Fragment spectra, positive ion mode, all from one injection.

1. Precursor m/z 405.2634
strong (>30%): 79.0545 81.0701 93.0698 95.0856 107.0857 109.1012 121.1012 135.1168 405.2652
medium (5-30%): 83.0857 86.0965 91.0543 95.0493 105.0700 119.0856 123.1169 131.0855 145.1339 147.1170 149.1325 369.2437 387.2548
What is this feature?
Losses from the precursor: 2 H2O to 369.2437. Low-mass fragments fit 149.1325 C11H17+, 147.1170 C11H15+, 145.1339 C7H17N2O+, 135.1168 C10H15+, 131.0855 C10H11+, 123.1169 C9H15+, 121.1012 C9H13+, 119.0856 C9H11+, 109.1012 C8H13+, 107.0857 C8H11+, 105.0700 C8H9+, 95.0856 C7H11+, 95.0493 C6H7O+, 93.0698 C7H9+, 91.0543 C7H7+, 86.0965 C5H12N+, 83.0857 C6H11+, 81.0701 C6H9+, 79.0545 C6H7+. Commonly read as 91.0543 (benzyl or tropylium), 86.0965 (leucine or isoleucine immonium), though other structures fit. No confident formula. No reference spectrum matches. RT 11.5 min.

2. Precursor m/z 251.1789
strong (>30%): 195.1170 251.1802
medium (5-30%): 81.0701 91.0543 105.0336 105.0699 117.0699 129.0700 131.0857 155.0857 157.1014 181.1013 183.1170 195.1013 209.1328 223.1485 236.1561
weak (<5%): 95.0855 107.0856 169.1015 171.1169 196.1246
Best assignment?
Tentative composition C19H23+. RT 11.5 min.
Peak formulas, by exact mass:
  81.0701: C6H9+
  91.0543: C7H7+
  95.0855: C7H11+
  105.0699: C8H9+
  107.0856: C8H11+
  117.0699: C9H9+
  129.0700: C10H9+
  131.0857: C10H11+
  155.0857: C12H11+ (C7H12 lost)
  157.1014: C12H13+ (C7H10 lost)
  169.1015: C13H13+ (C6H10 lost)
  171.1169: C13H15+ (C6H8 lost)
  181.1013: C14H13+ (C5H10 lost)
  183.1170: C14H15+ (C5H8 lost)
  195.1170: C15H15+ (C4H8 lost)
  209.1328: C16H17+ (C3H6 lost)
  223.1485: C17H19+ (C2H4 lost)
  236.1561: C18H20+•
  251.1802: C19H23+ (precursor)

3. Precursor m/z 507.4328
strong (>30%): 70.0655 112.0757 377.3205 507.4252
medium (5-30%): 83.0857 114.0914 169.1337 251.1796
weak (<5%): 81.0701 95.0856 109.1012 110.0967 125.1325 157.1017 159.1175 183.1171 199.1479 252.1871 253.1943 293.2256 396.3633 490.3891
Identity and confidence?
Low-mass fragments fit 169.1337 C9H17N2O+, 114.0914 C6H12NO+, 112.0757 C6H10NO+, 83.0857 C6H11+, 70.0655 C4H8N+. Commonly read as 70.0655 (proline immonium), though other structures fit. Candidate ion formulas, none certain: C34H55N2O+ (100% of fragment height). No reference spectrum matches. RT 11.5 min.

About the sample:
Source: Ampelomyces
Instrument: Q Exactive
Preparation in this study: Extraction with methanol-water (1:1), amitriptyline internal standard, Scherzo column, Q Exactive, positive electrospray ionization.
Sample: material: fungal Mycelia; extract: methanol-water (1:1); method: Scherzo column, positive ESI, Q Exactive; time: 1 month
Data set: Tomato Endophyte Positive Mode
